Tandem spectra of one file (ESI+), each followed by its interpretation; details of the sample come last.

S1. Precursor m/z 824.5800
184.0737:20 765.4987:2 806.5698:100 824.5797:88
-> Best ion formula, uncertain: C46H83NO9P+. This ion alone may not settle the call. (p = 0.55). It comes off at 283 s.
Assigned peaks: 184.0737 C5H15NO4P+; 806.5698 C46H81NO8P+; 824.5797 precursor

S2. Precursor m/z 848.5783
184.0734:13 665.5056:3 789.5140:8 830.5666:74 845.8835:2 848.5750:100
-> Likely the lipid PC 40:7;O (C48H82NO9P, [M+H]+). This scan alone may not settle the call. (p = 0.70). It comes off at 286 s.
Assigned peaks: 184.0734 C5H15NO4P+; 665.5056 C43H70O3P+; 830.5666 C48H81NO8P+; 848.5750 precursor

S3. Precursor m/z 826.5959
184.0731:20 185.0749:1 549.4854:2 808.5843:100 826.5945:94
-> Likely formula C46H84NO9P ([M+H]+, ion C46H85NO9P+). (p = 0.75). It comes off at 299 s.
Assigned peaks: 184.0731 C5H15NO4P+; 808.5843 C46H83NO8P+; 826.5945 precursor

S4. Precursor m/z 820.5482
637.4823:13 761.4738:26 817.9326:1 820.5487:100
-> Best ion formula, uncertain: C44H80NNaO9P+. Class: Glycerophospholipids. (p = 0.75). It comes off at 296 s.
Assigned peaks: 761.4738 C41H71NaO9P+; 820.5487 precursor

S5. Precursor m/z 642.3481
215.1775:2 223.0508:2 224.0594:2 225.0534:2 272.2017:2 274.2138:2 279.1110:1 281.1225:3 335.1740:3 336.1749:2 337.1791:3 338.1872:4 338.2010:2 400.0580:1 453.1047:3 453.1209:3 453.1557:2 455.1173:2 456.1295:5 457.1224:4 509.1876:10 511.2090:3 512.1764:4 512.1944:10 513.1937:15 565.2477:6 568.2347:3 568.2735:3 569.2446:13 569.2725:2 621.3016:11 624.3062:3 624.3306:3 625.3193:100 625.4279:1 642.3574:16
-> Mass differences fit NH3 to 625.3193. Formula candidates: C32H52NO12+ (53% of fragment height); C36H48F3N3O2P+ (62% of fragment height). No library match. It comes off at 284 s.

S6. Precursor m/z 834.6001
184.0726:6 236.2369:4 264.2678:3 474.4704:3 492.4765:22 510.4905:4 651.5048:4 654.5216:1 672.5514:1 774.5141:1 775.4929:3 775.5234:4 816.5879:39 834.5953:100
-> Tentatively the lipid Hex2Cer 32:1;O2 (C44H83NO13, [M+H]+). (p = 0.57). It comes off at 309 s.
Assigned peaks: 184.0726 C9H12O4+•; 236.2369 C16H30N+; 264.2678 C18H34N+; 492.4765 C32H62NO2+; 510.4905 C32H64NO3+; 651.5048 C35H71O10+; 775.5234 C41H75O13+; 816.5879 C44H82NO12+; 834.5953 precursor

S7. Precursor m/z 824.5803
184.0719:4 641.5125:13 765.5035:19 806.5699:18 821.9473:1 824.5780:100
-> Tentatively the lipid PC 38:5;O (C46H82NO9P, [M+H]+). (p = 0.59). It comes off at 309 s.
Assigned peaks: 184.0719 C9H12O4+•; 765.5035 C43H74O9P+; 806.5699 C46H81NO8P+; 824.5780 precursor

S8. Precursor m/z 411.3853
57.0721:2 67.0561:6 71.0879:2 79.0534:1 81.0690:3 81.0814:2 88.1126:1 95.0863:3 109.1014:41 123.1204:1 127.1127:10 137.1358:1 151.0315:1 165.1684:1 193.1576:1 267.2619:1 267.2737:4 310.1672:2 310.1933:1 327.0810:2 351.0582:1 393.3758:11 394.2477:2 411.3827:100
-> Best ion formula, uncertain: C26H51O3+. This scan alone may not settle the call. (p = 0.72). It comes off at 276 s.
Assigned peaks: 81.0690 C6H9+; 95.0863 C7H11+; 109.1014 C8H13+; 127.1127 C8H15O+; 411.3827 precursor

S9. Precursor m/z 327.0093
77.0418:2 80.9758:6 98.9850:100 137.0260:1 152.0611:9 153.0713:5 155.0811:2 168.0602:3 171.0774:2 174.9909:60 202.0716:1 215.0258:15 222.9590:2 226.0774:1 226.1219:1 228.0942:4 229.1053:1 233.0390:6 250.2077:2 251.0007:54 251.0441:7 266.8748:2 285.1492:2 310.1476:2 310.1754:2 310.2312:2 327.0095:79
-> Best ion formula, uncertain: C9H19Cl3O4P+. This scan alone may not settle the call. It comes off at 300 s.

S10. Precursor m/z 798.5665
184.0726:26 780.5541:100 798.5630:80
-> Likely formula C44H80NO9P ([M+H]+, ion C44H81NO9P+). Class: Glycerophospholipids. (p = 0.89). It comes off at 285 s.
Assigned peaks: 184.0726 C5H15NO4P+; 780.5541 C44H79NO8P+; 798.5630 precursor

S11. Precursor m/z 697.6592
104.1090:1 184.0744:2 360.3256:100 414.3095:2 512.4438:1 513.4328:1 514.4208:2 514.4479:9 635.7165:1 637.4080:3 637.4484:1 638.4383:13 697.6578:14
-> Best ion formula, uncertain: C44H86N2NaO2+. (p = 0.89). It comes off at 275 s.

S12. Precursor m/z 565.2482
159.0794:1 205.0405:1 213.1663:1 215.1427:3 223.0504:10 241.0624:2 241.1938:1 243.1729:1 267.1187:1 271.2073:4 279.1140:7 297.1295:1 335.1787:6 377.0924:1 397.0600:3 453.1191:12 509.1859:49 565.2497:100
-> Best ion formula, uncertain: C29H43O7P2+. (p = 0.58). It comes off at 283 s.
Assigned peaks: 215.1427 C15H19O+; 223.0504 C4H17O6P2+; 271.2073 C19H27O+; 279.1140 C15H20O3P+; 397.0600 C17H19O7P2+; 509.1859 C25H35O7P2+; 565.2497 precursor

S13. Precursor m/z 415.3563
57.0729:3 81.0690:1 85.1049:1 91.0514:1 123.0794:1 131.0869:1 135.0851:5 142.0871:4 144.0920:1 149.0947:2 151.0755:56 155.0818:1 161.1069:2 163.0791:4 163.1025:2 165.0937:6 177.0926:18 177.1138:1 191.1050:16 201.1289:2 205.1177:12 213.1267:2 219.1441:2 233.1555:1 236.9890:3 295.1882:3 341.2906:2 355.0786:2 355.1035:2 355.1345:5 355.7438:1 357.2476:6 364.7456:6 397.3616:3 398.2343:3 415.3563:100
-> Best ion formula, uncertain: C28H47O2+. This scan alone may not settle the call. It comes off at 305 s.

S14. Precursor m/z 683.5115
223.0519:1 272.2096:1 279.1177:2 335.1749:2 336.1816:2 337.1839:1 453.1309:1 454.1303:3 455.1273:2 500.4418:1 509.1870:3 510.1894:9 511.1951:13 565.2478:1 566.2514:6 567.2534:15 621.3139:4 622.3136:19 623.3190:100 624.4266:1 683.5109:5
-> Best ion formula, uncertain: C36H73N2NaO6P+. Much of the strong signal is not assigned to this ion. It comes off at 284 s.

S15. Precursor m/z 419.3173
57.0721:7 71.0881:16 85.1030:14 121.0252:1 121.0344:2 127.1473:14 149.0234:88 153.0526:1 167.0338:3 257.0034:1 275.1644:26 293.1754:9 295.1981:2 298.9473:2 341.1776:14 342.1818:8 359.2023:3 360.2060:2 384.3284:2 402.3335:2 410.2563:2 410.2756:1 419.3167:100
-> Best ion formula, uncertain: C26H43O4+. This ion alone may not settle the call. (p = 0.81). It comes off at 292 s.
Assigned peaks: 127.1473 C9H19+; 149.0234 C8H5O3+; 275.1644 C17H23O3+; 293.1754 C17H25O4+; 419.3167 precursor

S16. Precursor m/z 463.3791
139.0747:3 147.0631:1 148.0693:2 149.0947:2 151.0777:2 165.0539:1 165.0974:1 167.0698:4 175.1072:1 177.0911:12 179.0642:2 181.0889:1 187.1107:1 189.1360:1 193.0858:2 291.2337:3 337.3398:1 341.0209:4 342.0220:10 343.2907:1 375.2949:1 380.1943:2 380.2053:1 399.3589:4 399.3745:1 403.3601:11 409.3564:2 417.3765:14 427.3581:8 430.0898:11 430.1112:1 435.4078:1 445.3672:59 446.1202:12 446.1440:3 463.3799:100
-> Likely formula C29H50O4 ([M+H]+, ion C29H51O4+). (p = 0.72). It comes off at 303 s.
Assigned peaks: 139.0747 C8H11O2+; 167.0698 C9H11O3+; 177.0911 C11H13O2+; 291.2337 C19H31O2+; 427.3581 C29H47O2+; 445.3672 C29H49O3+; 463.3799 precursor
Ranked candidates for C29H50O4 [M+H]+: Alpha-Tocospiro A, CC(=O)C1(O)C(C)=C(C)C(=O)C12CCC(C)(CCCC(C)CCCC(C)CCCC(C)C)O2: 0.15; CC(=O)C12OC(C)(CCCC(C)CCCC(C)CCCC(C)C)CCC1(O)C(=O)C(C)=C2C: 0.15; CC1=C(C)C(=O)C2(CCC(C)(O)CCCC(C)CCCC(C)CCCC(C)C)OC2(C)C1=O: 0.09; CCCCCCCCCCCCCCCCC(C)(O)CCC12OC1(C)C(=O)C(C)=C(C)C2=O: 0.04; other: 0.57

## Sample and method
Species: Homo sapiens
This injection: material: plasma
Dataset: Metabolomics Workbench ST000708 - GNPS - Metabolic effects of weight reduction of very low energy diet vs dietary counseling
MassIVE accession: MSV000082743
